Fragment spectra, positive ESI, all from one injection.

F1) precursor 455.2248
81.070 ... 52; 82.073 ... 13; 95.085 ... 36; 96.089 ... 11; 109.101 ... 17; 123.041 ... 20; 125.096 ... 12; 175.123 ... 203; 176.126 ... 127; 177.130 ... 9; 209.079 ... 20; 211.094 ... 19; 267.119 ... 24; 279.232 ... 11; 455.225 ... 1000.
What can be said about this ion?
Ion formula probably C21H36NaO9+. A better scan would help confirm this. Retention 604 s.

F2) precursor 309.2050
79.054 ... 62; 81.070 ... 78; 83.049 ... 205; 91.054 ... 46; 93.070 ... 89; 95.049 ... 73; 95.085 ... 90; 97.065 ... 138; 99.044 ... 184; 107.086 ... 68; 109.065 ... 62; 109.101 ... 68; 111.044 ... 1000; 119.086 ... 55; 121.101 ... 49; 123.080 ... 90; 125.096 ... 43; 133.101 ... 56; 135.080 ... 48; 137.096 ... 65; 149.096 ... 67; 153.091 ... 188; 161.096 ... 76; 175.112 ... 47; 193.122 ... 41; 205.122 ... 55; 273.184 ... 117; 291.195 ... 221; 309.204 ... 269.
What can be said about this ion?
Tentatively the lipid FA 18:4;O2 (C18H28O4, [M+H]+). Confidence 0.56. Retention 608 s.
Peaks:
  309.204 = C18H29O4+ precursor
  291.195 = C18H27O3+ (H2O lost)
  273.184 = C18H25O2+ (2 H2O lost)
  205.122 = C13H17O2+
  193.122 = C12H17O2+
  175.112 = C12H15O+
  161.096 = C11H13O+
  153.091 = C9H13O2+
  149.096 = C10H13O+
  137.096 = C9H13O+
  135.080 = C9H11O+
  133.101 = C10H13+
  125.096 = C8H13O+
  123.080 = C8H11O+
  121.101 = C9H13+
  119.086 = C9H11+
  111.044 = C6H7O2+
  109.101 = C8H13+
  109.065 = C7H9O+
  107.086 = C8H11+
  99.044 = C5H7O2+
  97.065 = C6H9O+
  95.085 = C7H11+
  95.049 = C6H7O+
  93.070 = C7H9+
  91.054 = C7H7+
  83.049 = C5H7O+
  81.070 = C6H9+
  79.054 = C6H7+

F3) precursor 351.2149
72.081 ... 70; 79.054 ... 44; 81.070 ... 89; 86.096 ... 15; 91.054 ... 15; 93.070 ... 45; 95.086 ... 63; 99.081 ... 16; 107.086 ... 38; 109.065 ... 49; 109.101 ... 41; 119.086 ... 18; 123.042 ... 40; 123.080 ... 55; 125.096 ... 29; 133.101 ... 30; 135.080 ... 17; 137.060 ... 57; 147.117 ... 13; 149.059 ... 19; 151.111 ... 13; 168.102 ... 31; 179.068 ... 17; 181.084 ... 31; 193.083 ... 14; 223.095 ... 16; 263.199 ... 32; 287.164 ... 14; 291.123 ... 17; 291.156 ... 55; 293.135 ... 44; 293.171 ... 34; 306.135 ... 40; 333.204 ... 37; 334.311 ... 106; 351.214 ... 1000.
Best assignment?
Precursor loses H2O to 333.204. By mass alone: 147.117 C11H15+, 133.101 C10H13+, 119.086 C9H11+, 109.101 C8H13+, 109.065 C7H9O+, 107.086 C8H11+, 99.081 C6H11O+, 95.086 C7H11+, 93.070 C7H9+, 91.054 C7H7+, 86.096 C5H12N+, 81.070 C6H9+, 79.054 C6H7+, 72.081 C4H10N+. No confident formula. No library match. Retention 608 s.

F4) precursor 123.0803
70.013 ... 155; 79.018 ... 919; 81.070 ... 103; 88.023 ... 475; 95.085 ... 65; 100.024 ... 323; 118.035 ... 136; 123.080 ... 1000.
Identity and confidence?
Likely formula C8H10O ([M+H]+, ion C8H11O+). Retention 609 s.

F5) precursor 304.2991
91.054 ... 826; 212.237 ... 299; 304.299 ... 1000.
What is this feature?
Benzododecinium, CCCCCCCCCCCC[N+](C)(C)Cc1ccccc1 or a close isomer (C21H38N, [M]+). Likely class: Benzene and substituted derivatives. Confidence 0.97. Retention 613 s.
Ranked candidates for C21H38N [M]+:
  Benzododecinium, CCCCCCCCCCCC[N+](C)(C)Cc1ccccc1, p=0.97
  none of these, p=0.03
Peaks:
  304.299 = C21H38N+ precursor
  212.237 = C14H30N+ (C7H8 lost)
  91.054 = C7H7+

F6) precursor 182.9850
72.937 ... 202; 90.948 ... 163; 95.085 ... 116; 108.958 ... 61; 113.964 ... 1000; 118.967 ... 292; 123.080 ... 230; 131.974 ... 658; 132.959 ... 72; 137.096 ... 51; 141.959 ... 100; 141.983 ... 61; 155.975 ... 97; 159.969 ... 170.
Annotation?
Likely inorganic or metal-containing ion. Confidence 0.80. Retention 615 s.

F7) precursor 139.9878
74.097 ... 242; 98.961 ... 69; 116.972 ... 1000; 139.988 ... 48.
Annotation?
Likely inorganic or metal-containing ion. Confidence 0.80. Retention 616 s.

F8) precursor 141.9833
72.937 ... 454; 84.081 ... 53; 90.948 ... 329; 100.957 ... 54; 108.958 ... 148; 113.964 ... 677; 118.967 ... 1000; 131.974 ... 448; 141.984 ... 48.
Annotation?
Likely inorganic or metal-containing ion. Confidence 0.80. Retention 616 s.

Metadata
Acquired on: Q Exactive
This injection: run type: pooled QC; method: Scherzo column, positive ESI, Q Exactive
Dataset: Tomato Endophyte Positive Mode
Repository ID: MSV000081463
